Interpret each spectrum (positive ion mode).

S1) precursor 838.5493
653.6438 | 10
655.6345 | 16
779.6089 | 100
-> Best ion formula, uncertain: C46H79NO10P+. The selected precursor is its M+2 isotope peak. It comes off at 3645 s.

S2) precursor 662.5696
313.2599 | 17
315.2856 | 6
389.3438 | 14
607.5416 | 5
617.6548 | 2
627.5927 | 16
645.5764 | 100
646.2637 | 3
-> Best ion formula, uncertain: C41H76NO5+. This scan alone may not settle the call. Much of the strong signal is not assigned to this ion. It comes off at 3647 s.

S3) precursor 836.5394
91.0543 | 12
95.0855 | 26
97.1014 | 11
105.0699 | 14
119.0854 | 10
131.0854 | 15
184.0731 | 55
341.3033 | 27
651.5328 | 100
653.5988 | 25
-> Tentatively the lipid PS 40:6 (C46H78NO10P, [M+H]+). It comes off at 3648 s.
Peak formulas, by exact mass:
- 341.3033: C21H41O3+
- 184.0731: C5H15NO4P+
- 131.0854: C10H11+
- 119.0854: C9H11+
- 105.0699: C8H9+
- 97.1014: C7H13+
- 95.0855: C7H11+
- 91.0543: C7H7+

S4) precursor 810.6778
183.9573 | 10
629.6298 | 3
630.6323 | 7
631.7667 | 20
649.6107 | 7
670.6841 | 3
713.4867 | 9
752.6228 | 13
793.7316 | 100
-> Best ion formula, uncertain: C48H92NO8+. Another ion of the same compound would help confirm this. Much of the strong signal is not assigned to this ion. It comes off at 3649 s.

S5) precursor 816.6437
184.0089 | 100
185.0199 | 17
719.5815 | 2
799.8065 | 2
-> Best ion formula, uncertain: C46H91NO8P+. It comes off at 3650 s.

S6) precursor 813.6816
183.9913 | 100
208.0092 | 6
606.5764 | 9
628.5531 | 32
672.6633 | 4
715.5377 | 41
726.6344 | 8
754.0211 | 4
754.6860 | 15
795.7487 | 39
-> Ion C47H94N2O6P+, likely [M+H]+ of C47H93N2O6P; structure open. This scan alone may not settle the call. It comes off at 3651 s.
Peak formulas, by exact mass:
- 754.6860: C46H93NO4P+ loss of CHNO2
- 672.6633: C45H86NO2+ loss of C2H8NO4P
- 183.9913: C7H5O4P+•

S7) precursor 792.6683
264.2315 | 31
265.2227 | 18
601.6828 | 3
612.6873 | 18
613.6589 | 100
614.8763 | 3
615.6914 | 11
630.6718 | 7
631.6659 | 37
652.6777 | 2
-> Ion formula C48H90NO7+; adduct and structure open. This scan alone may not settle the call. It comes off at 3652 s.

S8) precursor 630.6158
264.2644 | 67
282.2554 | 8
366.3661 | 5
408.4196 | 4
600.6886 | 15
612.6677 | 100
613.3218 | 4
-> Best ion formula, uncertain: C42H80NO2+. This scan alone may not settle the call. Much of the strong signal is not assigned to this ion. It comes off at 3653 s.

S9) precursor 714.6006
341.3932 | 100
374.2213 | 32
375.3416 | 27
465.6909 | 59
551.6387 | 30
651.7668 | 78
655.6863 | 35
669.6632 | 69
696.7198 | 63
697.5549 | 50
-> Best ion formula, uncertain: C45H80NO5+. It comes off at 3654 s.

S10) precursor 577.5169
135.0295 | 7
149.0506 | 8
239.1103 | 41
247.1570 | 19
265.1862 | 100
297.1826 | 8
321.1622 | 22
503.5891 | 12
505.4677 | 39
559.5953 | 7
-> Ion formula C37H69O4+; adduct and structure open. This scan alone may not settle the call. It comes off at 3656 s.

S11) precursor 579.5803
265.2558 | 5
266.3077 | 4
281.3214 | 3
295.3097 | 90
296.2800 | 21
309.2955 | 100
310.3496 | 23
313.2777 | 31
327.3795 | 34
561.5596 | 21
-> Ion formula C37H75N2O2+; adduct and structure open. This scan alone may not settle the call. It comes off at 3661 s.

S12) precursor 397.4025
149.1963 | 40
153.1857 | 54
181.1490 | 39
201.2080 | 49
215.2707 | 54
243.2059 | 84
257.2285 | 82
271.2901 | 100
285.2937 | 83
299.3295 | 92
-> Best ion formula, uncertain: C26H53O2+. Much of the strong signal is not assigned to this ion. It comes off at 3661 s.

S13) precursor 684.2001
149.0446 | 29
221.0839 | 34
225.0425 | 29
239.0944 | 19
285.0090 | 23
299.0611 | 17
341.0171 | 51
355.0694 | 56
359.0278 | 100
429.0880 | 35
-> Reads as siloxane background ion. It comes off at 3662 s.

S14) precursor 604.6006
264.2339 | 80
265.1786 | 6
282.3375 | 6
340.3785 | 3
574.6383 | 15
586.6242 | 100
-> Best ion formula, uncertain: C40H78NO2+. This scan alone may not settle the call. Much of the strong signal is not assigned to this ion. It comes off at 3663 s.

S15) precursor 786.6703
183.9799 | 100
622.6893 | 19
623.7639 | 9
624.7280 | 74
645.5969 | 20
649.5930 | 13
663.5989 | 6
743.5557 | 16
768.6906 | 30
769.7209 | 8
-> Best ion formula, uncertain: C46H90NO8+. The selected precursor is its M+2 isotope peak. It comes off at 3664 s.

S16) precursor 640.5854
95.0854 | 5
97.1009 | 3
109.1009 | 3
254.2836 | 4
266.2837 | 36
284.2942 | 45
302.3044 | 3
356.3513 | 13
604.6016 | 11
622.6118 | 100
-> Ion formula C39H78NO5+; adduct and structure open. Much of the strong signal is not assigned to this ion. It comes off at 3664 s.

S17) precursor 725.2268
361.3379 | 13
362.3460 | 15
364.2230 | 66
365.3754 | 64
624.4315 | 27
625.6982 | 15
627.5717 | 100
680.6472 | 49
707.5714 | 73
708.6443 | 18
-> Best ion formula, uncertain: C33H41O18+. This scan alone may not settle the call. Much of the strong signal is not assigned to this ion. It comes off at 3667 s.

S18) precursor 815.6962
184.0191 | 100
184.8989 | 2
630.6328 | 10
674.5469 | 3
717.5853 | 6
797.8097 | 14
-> Best ion formula, uncertain: C47H96N2O6P+. It comes off at 3667 s.

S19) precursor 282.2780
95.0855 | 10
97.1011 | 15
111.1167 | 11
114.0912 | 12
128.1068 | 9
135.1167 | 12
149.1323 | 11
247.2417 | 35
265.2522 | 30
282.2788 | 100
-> Tentatively the lipid FA 18:1 amide (C18H35NO, [M+H]+). It comes off at 3672 s.
Peak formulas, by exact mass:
- 282.2788: precursor
- 265.2522: C18H33O+ loss of NH3
- 247.2417: C18H31+ loss of H2O + NH3
- 149.1323: C11H17+ loss of C7H19NO
- 135.1167: C10H15+ loss of C8H21NO
- 128.1068: C7H14NO+ loss of C11H22
- 114.0912: C6H12NO+ loss of C12H24
- 111.1167: C8H15+ loss of C10H21NO
- 97.1011: C7H13+ loss of C11H23NO
- 95.0855: C7H11+ loss of C11H25NO

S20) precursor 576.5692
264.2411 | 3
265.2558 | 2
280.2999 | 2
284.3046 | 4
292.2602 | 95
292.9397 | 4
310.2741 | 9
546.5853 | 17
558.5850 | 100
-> Best ion formula, uncertain: C38H74NO2+. Another ion of the same compound would help confirm this. Much of the strong signal is not assigned to this ion. It comes off at 3674 s.

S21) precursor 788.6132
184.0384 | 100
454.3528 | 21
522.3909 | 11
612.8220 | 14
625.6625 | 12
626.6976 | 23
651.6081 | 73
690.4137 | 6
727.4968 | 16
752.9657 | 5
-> Tentatively the lipid PC 36:1 (C44H86NO8P, [M+H]+). It comes off at 3674 s.
Peak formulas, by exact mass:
- 522.3909: C27H57NO6P+
- 454.3528: C26H48NO5+
- 184.0384: C11H6NO2+

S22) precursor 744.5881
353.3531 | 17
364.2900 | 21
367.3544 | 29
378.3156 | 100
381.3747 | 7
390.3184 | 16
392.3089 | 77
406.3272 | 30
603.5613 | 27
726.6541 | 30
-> Best ion formula, uncertain: C42H83NO7P+. It comes off at 3679 s.
Peak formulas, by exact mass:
- 378.3156: C27H40N+

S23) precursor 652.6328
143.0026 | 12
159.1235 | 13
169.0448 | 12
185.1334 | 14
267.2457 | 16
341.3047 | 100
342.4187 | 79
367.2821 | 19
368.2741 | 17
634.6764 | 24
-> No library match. No formula scored well. Fragments with one fitting formula: 159.1235 C6H15N4O+. It comes off at 3679 s.

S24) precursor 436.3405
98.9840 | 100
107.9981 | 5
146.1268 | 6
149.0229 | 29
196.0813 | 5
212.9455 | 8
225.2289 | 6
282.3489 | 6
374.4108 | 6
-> Best ion formula, uncertain: C26H46NO4+. Much of the strong signal is not assigned to this ion. It comes off at 3679 s.

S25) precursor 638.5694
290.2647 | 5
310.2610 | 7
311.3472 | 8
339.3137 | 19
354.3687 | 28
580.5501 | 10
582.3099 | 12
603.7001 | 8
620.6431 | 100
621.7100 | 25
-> Best ion formula, uncertain: C39H76NO5+. Much of the strong signal is not assigned to this ion. It comes off at 3682 s.

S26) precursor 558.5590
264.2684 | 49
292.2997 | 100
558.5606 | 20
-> Ion C38H72NO+, likely [M+H-2H2O]+ of C38H75NO3; structure open. It comes off at 3683 s.
Peak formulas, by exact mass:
- 558.5606: precursor
- 292.2997: C20H38N+
- 264.2684: C18H34N+

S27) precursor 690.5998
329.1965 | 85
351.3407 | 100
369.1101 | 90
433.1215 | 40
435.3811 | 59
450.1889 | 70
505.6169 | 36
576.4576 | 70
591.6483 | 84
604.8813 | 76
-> Best ion formula, uncertain: C43H80NO5+. This scan alone may not settle the call. It comes off at 3686 s.

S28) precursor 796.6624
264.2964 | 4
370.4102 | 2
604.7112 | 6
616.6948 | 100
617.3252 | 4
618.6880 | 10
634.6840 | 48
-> Ion formula C47H90NO8+; adduct and structure open. This scan alone may not settle the call. Much of the strong signal is not assigned to this ion. It comes off at 3686 s.

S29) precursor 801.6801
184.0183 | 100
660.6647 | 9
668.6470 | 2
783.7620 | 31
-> Best ion formula, uncertain: C46H94N2O6P+. This scan alone may not settle the call. It comes off at 3688 s.

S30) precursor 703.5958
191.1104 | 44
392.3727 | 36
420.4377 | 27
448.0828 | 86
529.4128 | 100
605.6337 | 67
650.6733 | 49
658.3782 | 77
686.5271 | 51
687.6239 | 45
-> Best ion formula, uncertain: C43H79N2O5+. Another ion of the same compound would help confirm this. It comes off at 3690 s.

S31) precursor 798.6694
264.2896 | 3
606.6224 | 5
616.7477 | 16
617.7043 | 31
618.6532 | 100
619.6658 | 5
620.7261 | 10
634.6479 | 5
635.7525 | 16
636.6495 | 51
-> Ion formula C47H90NO8+; adduct and structure open. The selected precursor is its M+2 isotope peak. It comes off at 3690 s.

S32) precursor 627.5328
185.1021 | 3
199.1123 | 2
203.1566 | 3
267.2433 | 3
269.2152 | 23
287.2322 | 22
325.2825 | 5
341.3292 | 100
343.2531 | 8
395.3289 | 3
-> Ion formula C41H71O4+; adduct and structure open. This scan alone may not settle the call. Much of the strong signal is not assigned to this ion. It comes off at 3691 s.

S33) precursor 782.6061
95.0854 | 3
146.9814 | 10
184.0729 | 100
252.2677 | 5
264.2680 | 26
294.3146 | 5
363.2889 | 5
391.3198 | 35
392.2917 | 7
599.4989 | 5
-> Best ion formula, uncertain: C45H85NO7P+. It comes off at 3691 s.
Peak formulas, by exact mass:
- 392.2917: C20H43NO4P+
- 391.3198: C25H43O3+
- 363.2889: C23H39O3+
- 294.3146: C20H40N+
- 264.2680: C18H34N+
- 252.2677: C17H34N+
- 184.0729: C5H15NO4P+

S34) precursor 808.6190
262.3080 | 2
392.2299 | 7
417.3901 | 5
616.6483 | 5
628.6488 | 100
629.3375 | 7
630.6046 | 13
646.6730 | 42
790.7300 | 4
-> Best ion formula, uncertain: C47H87NO7P+. This scan alone may not settle the call. It comes off at 3694 s.

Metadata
Organism: Mus musculus
Instrument: LTQ Orbitrap Velos
Time: 2 days
Material: brain cortex
Extract: MPLEx chloroform/methanol, lipid phase
Method: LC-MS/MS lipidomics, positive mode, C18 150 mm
Strain: C57BL/6J
Treatment: wild-type West Nile virus
Data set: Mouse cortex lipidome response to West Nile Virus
